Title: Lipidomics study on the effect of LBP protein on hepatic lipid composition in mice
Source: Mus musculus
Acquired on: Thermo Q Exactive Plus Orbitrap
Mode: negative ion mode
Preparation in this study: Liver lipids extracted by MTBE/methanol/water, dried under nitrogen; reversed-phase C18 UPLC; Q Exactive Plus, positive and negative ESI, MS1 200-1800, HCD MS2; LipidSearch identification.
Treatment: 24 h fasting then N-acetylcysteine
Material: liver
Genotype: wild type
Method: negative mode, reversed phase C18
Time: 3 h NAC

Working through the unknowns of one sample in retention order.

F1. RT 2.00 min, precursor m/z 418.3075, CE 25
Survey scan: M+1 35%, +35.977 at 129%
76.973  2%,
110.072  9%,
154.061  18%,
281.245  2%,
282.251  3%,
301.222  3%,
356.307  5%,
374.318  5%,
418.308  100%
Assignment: Tentatively the lipid FA 18:1 amide of histidine (C24H41N3O3, [M-H]-).
Fragment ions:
- 418.308 = precursor
- 374.318 = C23H40N3O- (loss of CO2)
- 356.307 = C23H38N3- (loss of CH2O3)
- 154.061 = C6H8N3O2-
- 110.072 = C5H8N3-

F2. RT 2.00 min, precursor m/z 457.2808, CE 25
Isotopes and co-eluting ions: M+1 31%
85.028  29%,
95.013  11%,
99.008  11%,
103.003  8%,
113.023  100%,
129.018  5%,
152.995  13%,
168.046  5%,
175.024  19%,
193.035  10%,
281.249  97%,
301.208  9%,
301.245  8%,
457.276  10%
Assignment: Likely formula C24H42O8 ([M-H]-, ion C24H41O8-).
Fragment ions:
- 457.276 = precursor
- 281.249 = C18H33O2- (loss of C6H8O6)
- 193.035 = C6H9O7-
- 175.024 = C6H7O6-
- 113.023 = C5H5O3-
- 103.003 = C3H3O4-
- 99.008 = C4H3O3-
- 95.013 = C5H3O2-

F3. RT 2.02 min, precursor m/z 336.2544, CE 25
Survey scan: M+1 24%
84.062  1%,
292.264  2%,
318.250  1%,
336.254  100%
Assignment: Likely formula C20H35NO3 ([M-H]-, ion C20H34NO3-).

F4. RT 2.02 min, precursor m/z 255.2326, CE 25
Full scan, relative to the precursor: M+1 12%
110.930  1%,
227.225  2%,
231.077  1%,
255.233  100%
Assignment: Tentative composition C16H31O2-. This scan alone may not settle the call.

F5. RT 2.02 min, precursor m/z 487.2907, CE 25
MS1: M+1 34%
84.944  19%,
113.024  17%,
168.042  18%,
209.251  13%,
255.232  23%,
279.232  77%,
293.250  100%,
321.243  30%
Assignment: Likely formula C24H42O7 ([M+HCOO]-, ion C25H43O9-).
Fragment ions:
- 321.243 = C20H33O3- (loss of C5H10O6)
- 279.232 = C18H31O2-
- 255.232 = C16H31O2-
- 168.042 = C8H8O4-•
- 113.024 = C5H5O3-

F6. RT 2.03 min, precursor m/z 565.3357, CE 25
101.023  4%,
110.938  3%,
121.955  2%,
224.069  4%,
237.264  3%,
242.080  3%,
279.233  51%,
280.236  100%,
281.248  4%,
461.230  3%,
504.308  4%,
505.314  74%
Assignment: Ion formula C27H51NO9P-; adduct and structure open. The selected precursor is its M+1 isotope peak.

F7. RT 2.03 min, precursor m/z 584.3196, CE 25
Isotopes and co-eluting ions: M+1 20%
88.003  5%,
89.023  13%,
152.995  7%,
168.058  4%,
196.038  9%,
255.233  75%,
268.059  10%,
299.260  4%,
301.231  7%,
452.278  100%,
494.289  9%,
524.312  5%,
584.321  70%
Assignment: Likely formula C26H52NO11P ([M-H]-, ion C26H51NO11P-).
Fragment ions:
- 584.321 = precursor
- 494.289 = C23H45NO8P- (loss of C3H6O3)
- 452.278 = C21H43NO7P- (loss of C5H8O4)
- 268.059 = C8H15NO7P-
- 255.233 = C16H31O2-
- 196.038 = C5H11NO5P-
- 152.995 = C3H6O5P-
- 89.023 = C3H5O3-
Ranked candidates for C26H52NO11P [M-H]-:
- CCCCCCCCCCCCCCCC(=O)OCC(COP(=O)(O)OCCN)OC1OCC(O)C(O)C1O (in silico) 11%
- other 89%

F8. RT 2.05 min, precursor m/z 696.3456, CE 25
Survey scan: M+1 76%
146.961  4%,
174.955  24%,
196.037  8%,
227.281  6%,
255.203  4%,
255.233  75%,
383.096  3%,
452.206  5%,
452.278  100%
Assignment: Formula candidates: C39H49F3N3O3S-, score 0.10. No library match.

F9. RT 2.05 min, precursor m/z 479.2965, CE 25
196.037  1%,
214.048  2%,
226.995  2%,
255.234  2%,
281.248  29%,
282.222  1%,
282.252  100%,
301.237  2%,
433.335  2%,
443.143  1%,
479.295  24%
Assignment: Ion formula C23H45NO7P-; adduct and structure open. The selected precursor is its M+1 isotope peak.

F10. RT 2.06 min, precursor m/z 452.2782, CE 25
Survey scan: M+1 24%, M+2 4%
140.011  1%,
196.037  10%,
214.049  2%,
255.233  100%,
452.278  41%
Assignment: Probably LPE 16:0, C21H44NO7P, as [M-H]-.
Fragment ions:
- 452.278 = precursor
- 255.233 = C16H31O2- (loss of C5H12NO5P)
- 196.037 = C5H11NO5P-

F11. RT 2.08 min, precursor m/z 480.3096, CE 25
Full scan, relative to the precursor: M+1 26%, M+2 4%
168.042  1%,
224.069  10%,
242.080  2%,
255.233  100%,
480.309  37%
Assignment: Likely formula C23H48NO7P ([M-H]-, ion C23H47NO7P-). Likely class: Glycerophospholipids.
Fragment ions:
- 480.309 = precursor
- 255.233 = C16H31O2-
- 224.069 = C7H15NO5P-
Ranked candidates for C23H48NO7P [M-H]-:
- CCCCCCCCCCCCCCCC(=O)OCC(O)COP(=O)(O)OCCN(C)C 30%
- other 70%

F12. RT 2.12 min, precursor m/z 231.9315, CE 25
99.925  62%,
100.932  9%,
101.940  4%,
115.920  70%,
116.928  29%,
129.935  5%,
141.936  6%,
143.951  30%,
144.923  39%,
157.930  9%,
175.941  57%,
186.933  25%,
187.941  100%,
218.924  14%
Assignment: Likely inorganic or metal-containing ion.

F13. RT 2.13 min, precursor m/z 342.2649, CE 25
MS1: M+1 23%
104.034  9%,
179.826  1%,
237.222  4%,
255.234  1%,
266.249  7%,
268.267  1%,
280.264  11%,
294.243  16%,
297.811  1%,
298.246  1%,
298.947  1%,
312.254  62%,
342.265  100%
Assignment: Likely Ser-C16:0, CCCCCCCCCCCCCCCC(=O)NC(CO)C(=O)O or a close isomer (C19H37NO4, [M-H]-). Likely class: Carboxylic acids and derivatives.
Fragment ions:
- 342.265 = precursor
- 312.254 = C18H34NO3- (loss of CH2O)
- 294.243 = C18H32NO2- (loss of CH4O2)
- 280.264 = C18H34NO- (loss of CH2O3)
- 266.249 = C17H32NO- (loss of C2H4O3)
- 237.222 = C16H29O- (loss of C3H7NO3)
- 104.034 = C3H6NO3-
Ranked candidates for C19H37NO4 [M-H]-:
- Ser-C16:0, CCCCCCCCCCCCCCCC(=O)NC(CO)C(=O)O 79%
- other 21%

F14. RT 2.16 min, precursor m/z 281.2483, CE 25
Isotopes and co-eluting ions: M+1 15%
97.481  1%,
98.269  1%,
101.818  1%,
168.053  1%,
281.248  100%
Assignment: Tentative composition C18H33O2-. This scan alone may not settle the call.

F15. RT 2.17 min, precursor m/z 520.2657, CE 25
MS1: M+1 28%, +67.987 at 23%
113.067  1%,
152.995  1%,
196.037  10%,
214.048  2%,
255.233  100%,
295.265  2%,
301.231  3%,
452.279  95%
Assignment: Probably LPE 16:0, C21H44NO7P, as [M-H+HCOONa]-. This ion alone may not settle the call.
Fragment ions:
- 452.279 = C21H43NO7P- (loss of CHNaO2)
- 255.233 = C16H31O2-

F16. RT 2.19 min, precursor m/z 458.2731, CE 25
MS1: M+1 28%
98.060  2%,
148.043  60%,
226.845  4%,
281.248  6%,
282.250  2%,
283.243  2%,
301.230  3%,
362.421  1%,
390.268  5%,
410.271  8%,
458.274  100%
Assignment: Likely formula C27H41NO3S ([M-H]-, ion C27H40NO3S-). Likely class: Carboxylic acids and derivatives.
Fragment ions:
- 458.274 = precursor
- 410.271 = C26H36NO3- (loss of CH4S)
- 281.248 = C18H33O2- (loss of C9H7NOS)
- 148.043 = C5H10NO2S-

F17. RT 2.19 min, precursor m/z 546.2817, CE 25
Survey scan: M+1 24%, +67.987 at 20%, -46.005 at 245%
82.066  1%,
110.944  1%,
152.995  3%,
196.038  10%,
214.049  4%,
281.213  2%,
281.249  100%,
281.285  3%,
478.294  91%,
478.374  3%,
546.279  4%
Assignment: Tentative composition C24H46NNaO9P-. This ion alone may not settle the call.
Fragment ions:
- 546.279 = precursor
- 478.294 = C23H45NO7P- (loss of CHNaO2)
- 281.249 = C18H33O2-

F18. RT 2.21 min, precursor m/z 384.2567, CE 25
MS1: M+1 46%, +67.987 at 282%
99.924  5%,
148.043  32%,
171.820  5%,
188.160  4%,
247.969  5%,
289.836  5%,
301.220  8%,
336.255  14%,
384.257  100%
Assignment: Tentatively the lipid FA 16:1 amide of methionine (C21H39NO3S, [M-H]-). This scan alone may not settle the call.
Fragment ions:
- 384.257 = precursor
- 336.255 = C20H34NO3- (loss of CH4S)
- 301.220 = C17H33O2S- (loss of C4H5NO)
- 148.043 = C5H10NO2S-

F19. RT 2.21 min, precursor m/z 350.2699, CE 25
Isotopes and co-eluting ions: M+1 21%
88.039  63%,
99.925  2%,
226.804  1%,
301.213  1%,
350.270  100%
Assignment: Tentative composition C21H36NO3-.

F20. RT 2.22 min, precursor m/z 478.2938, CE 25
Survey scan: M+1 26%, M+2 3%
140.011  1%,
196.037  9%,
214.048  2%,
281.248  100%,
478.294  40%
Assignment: Tentatively the lipid LPE 18:1 (C23H46NO7P, [M-H]-).
Fragment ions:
- 478.294 = precursor
- 281.248 = C18H33O2- (loss of C5H12NO5P)
- 196.037 = C5H11NO5P-

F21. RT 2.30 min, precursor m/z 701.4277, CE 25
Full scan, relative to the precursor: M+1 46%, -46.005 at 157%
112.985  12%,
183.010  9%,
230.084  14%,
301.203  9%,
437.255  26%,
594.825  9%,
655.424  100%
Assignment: Tentative composition C40H61O10-. This scan alone may not settle the call.

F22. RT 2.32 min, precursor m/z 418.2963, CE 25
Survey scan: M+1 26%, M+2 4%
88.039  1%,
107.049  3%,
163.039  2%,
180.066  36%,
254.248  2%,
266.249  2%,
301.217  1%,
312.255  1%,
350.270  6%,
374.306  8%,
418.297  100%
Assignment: Likely Tyr-C16:0, CCCCCCCCCCCCCCCC(=O)NC(Cc1ccc(O)cc1)C(=O)O or a close isomer (C25H41NO4, [M-H]-). Likely class: Carboxylic acids and derivatives.
Fragment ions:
- 418.297 = precursor
- 374.306 = C24H40NO2- (loss of CO2)
- 350.270 = C21H36NO3- (loss of C4H4O)
- 301.217 = C20H29O2- (loss of C5H11NO2)
- 266.249 = C17H32NO- (loss of C8H8O3)
- 254.248 = C16H32NO- (loss of C9H8O3)
- 180.066 = C9H10NO3-
- 163.039 = C9H7O3-
Ranked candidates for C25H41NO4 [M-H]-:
- Tyr-C16:0, CCCCCCCCCCCCCCCC(=O)NC(Cc1ccc(O)cc1)C(=O)O 83%
- other 17%

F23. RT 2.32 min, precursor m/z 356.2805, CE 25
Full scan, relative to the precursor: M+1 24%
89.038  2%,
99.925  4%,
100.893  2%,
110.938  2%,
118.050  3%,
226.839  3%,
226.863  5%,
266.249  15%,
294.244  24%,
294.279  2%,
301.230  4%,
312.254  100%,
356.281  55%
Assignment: Tentatively Thr-C16:0, CCCCCCCCCCCCCCCC(=O)NC(C(=O)O)C(C)O or a related isomer (C20H39NO4, [M-H]-). Likely class: Carboxylic acids and derivatives.
Fragment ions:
- 356.281 = precursor
- 312.254 = C18H34NO3- (loss of C2H4O)
- 294.244 = C18H32NO2- (loss of C2H6O2)
- 266.249 = C17H32NO- (loss of C3H6O3)
Ranked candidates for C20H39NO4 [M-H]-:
- Thr-C16:0, CCCCCCCCCCCCCCCC(=O)NC(C(=O)O)C(C)O 60%
- other 40%

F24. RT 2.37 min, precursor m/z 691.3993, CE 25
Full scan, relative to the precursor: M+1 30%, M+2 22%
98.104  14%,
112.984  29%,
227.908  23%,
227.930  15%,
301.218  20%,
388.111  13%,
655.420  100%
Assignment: Likely formula C39H60O8 ([M+Cl]-, ion C39H60ClO8-). This ion alone may not settle the call.
Fragment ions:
- 655.420 = C39H59O8- (loss of HCl)
- 301.218 = C20H29O2-

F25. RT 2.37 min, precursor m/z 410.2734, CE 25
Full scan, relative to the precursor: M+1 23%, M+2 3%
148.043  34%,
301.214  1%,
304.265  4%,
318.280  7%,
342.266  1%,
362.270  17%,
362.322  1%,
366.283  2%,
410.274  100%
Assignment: Probably FA 18:2 amide of methionine, C23H41NO3S, as [M-H]-.
Fragment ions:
- 410.274 = precursor
- 366.283 = C22H40NOS- (loss of CO2)
- 362.270 = C22H36NO3- (loss of CH4S)
- 318.280 = C21H36NO- (loss of C2H4O2S)
- 304.265 = C20H34NO- (loss of C3H6O2S)
- 148.043 = C5H10NO2S-

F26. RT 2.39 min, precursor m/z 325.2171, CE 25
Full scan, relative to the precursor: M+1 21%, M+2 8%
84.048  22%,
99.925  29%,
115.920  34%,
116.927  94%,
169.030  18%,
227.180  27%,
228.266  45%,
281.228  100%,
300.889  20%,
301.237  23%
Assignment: Likely formula C22H30O2 ([M-H]-, ion C22H29O2-).

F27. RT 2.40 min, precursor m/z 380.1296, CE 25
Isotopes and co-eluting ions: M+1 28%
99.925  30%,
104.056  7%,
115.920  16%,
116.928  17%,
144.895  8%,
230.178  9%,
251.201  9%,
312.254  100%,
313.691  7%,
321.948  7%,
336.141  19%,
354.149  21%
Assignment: Tentative composition C25H18NO3-. Much of the strong signal is not assigned to this ion.

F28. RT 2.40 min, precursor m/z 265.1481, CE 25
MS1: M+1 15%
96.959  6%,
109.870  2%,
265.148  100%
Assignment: Likely inorganic or metal-containing ion. This scan alone may not settle the call.

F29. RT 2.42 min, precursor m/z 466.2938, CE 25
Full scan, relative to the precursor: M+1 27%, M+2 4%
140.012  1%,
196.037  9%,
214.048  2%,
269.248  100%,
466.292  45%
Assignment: Tentatively the lipid LPE 17:0 (C22H46NO7P, [M-H]-).
Fragment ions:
- 466.292 = precursor
- 269.248 = C17H33O2- (loss of C5H12NO5P)
- 196.037 = C5H11NO5P-
